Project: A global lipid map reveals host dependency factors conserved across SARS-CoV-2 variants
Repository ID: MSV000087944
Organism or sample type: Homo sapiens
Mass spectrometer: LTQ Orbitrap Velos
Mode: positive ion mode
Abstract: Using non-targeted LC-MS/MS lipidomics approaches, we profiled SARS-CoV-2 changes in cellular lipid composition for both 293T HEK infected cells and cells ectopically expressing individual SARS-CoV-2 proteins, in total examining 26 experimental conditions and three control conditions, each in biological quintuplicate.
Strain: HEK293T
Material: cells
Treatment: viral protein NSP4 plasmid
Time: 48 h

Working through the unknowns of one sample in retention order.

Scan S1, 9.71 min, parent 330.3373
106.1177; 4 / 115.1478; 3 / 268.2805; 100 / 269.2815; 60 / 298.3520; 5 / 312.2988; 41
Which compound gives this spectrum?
Best ion formula, uncertain: C20H44NO2+. This scan alone may not settle the call. Some main peaks are unassigned, so the spectrum may be mixed.

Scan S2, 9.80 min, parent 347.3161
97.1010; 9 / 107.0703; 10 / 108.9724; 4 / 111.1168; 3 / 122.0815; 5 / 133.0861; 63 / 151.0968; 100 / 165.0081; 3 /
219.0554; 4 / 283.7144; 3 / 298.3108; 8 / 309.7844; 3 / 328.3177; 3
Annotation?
Tentatively 2-[2-(2-tetradecoxyethoxy)ethoxy]ethanol, CCCCCCCCCCCCCCOCCOCCOCCO or a related isomer (C20H42O4, [M+H]+). Likely class: Organooxygen compounds. Confidence 0.52.
Annotated peaks: 97.1010: C7H13+ | 107.0703: C4H11O3+ | 151.0968: C6H15O4+
Chance of each structure for C20H42O4 [M+H]+: 0.40 2-[2-(2-tetradecoxyethoxy)ethoxy]ethanol, CCCCCCCCCCCCCCOCCOCCOCCO | 0.60 other

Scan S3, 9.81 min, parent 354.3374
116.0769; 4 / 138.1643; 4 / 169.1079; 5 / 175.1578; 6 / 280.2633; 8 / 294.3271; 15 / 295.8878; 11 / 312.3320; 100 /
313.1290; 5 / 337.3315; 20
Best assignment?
Best ion formula, uncertain: C22H44NO2+. Some main peaks are unassigned, so the spectrum may be mixed.

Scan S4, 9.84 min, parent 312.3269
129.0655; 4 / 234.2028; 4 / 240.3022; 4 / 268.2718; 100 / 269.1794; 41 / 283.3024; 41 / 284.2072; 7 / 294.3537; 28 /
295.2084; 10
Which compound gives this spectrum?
Best ion formula, uncertain: C20H42NO+. This scan alone may not settle the call. Some main peaks are unassigned, so the spectrum may be mixed.

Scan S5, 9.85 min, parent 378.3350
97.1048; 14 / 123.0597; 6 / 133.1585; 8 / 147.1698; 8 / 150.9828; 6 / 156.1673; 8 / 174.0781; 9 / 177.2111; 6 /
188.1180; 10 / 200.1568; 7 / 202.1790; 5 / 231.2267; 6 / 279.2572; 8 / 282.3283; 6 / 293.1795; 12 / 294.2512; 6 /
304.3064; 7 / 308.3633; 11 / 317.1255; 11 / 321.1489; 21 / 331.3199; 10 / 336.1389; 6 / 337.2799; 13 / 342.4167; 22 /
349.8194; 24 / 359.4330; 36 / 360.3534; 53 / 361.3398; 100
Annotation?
The ion is C22H45NNaO2+. Another ion of the same compound would help confirm this. Some main peaks are unassigned, so the spectrum may be mixed.

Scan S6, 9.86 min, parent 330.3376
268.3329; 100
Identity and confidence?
Best ion formula, uncertain: C20H44NO2+.

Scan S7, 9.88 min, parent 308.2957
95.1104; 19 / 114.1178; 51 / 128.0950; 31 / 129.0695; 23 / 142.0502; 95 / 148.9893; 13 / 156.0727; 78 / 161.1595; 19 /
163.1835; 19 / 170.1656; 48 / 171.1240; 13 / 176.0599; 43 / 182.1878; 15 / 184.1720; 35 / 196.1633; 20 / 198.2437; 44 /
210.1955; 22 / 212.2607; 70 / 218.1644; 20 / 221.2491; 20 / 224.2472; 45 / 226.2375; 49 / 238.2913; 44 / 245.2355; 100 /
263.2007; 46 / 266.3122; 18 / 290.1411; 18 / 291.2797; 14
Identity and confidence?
Best ion formula, uncertain: C20H38NO+. This scan alone may not settle the call. Some main peaks are unassigned, so the spectrum may be mixed.

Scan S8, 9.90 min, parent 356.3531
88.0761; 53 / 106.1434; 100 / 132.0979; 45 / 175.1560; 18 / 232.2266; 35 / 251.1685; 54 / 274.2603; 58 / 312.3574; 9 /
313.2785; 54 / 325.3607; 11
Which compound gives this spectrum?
Ion C22H46NO2+, likely [M+H]+ of C22H45NO2; structure open.

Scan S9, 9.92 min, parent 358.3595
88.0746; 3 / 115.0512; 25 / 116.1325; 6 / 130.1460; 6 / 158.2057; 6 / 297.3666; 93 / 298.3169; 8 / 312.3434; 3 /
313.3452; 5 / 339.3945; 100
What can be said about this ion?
Best ion formula, uncertain: C22H46NO2+. What was isolated is the M+2 isotope of that ion.

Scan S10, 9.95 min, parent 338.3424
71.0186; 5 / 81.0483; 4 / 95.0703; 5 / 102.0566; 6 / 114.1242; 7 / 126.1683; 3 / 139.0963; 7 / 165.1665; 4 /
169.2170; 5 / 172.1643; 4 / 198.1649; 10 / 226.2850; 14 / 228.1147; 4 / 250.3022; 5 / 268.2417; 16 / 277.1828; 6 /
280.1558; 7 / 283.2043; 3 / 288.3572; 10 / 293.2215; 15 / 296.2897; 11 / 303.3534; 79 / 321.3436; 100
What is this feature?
The ion is C22H44NO+. This scan alone may not settle the call. Some main peaks are unassigned, so the spectrum may be mixed.

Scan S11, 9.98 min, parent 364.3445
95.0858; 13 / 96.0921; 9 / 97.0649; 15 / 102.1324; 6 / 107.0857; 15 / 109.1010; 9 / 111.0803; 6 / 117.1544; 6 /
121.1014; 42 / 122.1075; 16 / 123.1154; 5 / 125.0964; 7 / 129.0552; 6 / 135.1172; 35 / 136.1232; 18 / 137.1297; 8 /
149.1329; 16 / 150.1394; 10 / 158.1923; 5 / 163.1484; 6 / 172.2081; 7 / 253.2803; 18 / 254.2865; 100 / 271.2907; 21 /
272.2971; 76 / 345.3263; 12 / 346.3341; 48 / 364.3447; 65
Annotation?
Neutral losses: H2O to 346.3341. Small ions: 163.1484 C12H19+, 149.1329 C11H17+, 135.1172 C10H15+, 129.0552 C6H9O3+, 125.0964 C8H13O+, 121.1014 C9H13+, 111.0803 C7H11O+, 109.1010 C8H13+, 107.0857 C8H11+, 97.0649 C6H9O+, 95.0858 C7H11+.

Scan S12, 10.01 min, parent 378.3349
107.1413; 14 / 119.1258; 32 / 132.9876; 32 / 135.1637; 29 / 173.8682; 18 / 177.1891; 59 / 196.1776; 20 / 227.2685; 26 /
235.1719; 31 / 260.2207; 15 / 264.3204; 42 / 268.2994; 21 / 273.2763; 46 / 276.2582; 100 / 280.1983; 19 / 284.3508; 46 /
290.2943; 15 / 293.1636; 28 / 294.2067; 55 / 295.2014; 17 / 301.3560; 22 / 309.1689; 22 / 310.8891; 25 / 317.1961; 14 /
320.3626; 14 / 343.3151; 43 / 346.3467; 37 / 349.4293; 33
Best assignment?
Best ion formula, uncertain: C22H45NNaO2+. Another ion of the same compound would help confirm this. Some main peaks are unassigned, so the spectrum may be mixed.

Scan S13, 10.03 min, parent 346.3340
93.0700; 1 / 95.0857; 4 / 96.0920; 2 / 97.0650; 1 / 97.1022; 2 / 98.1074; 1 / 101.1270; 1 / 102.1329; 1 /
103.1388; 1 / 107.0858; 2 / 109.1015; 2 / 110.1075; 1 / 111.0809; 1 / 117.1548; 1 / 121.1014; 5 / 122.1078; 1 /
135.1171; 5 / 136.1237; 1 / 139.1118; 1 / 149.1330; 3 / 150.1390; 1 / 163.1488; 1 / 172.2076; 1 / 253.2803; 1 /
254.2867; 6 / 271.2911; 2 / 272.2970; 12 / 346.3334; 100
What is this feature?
Small ions: 139.1118 C9H15O+, 135.1171 C10H15+, 121.1014 C9H13+, 111.0809 C7H11O+, 109.1015 C8H13+, 107.0858 C8H11+, 97.0650 C6H9O+, 95.0857 C7H11+, 93.0700 C7H9+.

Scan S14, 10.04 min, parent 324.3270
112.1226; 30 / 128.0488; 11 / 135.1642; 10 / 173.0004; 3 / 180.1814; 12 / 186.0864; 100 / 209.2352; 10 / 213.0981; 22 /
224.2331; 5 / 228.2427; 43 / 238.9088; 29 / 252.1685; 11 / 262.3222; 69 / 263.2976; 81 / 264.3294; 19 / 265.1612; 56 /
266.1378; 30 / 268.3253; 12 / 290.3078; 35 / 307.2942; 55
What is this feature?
Best ion formula, uncertain: C21H42NO+. This scan alone may not settle the call. Some main peaks are unassigned, so the spectrum may be mixed.

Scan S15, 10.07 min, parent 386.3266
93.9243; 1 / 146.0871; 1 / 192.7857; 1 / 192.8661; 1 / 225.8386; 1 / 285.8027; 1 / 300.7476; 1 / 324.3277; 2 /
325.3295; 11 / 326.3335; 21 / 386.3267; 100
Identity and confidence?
Best ion formula, uncertain: C22H44NO4+. This scan alone may not settle the call.

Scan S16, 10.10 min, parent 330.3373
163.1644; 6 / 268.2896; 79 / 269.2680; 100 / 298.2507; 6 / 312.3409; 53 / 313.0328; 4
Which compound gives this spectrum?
Best ion formula, uncertain: C20H44NO2+. Some main peaks are unassigned, so the spectrum may be mixed.

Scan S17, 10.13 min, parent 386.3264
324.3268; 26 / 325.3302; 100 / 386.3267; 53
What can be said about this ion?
Best ion formula, uncertain: C22H44NO4+. Some main peaks are unassigned, so the spectrum may be mixed.

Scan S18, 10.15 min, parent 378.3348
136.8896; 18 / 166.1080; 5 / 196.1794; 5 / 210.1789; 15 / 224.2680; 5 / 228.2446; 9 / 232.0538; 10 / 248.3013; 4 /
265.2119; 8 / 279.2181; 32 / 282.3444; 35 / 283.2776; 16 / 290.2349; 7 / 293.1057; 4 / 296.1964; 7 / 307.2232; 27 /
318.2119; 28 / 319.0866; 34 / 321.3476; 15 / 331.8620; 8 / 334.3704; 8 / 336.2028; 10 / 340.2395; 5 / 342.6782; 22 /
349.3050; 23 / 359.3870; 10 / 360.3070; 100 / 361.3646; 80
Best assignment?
Best ion formula, uncertain: C22H45NNaO2+. Another ion of the same compound would help confirm this. Some main peaks are unassigned, so the spectrum may be mixed.

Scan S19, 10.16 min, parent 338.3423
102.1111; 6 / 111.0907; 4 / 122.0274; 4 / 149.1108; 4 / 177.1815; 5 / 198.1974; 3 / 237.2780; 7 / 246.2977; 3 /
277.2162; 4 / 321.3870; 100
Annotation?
The ion is C22H44NO+. This scan alone may not settle the call. Some main peaks are unassigned, so the spectrum may be mixed.
